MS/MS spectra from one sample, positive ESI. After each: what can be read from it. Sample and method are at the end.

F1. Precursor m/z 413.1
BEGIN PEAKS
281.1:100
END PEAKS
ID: Tentatively N6-Threonylcarbamoyladenosine, CC(O)C(NC(=O)Nc1ncnc2c1ncn2C1OC(CO)C(O)C1O)C(=O)O (C15H20N6O8, [M+H]+).
Chance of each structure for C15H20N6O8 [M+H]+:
- N6-Threonylcarbamoyladenosine, CC(O)C(NC(=O)Nc1ncnc2c1ncn2C1OC(CO)C(O)C1O)C(=O)O 0.60
- something else 0.40

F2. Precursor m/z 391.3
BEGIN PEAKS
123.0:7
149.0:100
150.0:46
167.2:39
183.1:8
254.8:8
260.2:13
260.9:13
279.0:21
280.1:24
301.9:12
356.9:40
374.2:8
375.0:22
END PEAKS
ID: Ion formula probably C24H39O4+.

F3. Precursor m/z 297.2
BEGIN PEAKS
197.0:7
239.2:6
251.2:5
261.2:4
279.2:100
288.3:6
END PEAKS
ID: Ion formula probably C18H33O3+.

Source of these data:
Mass spectrometer: LTQ-FT
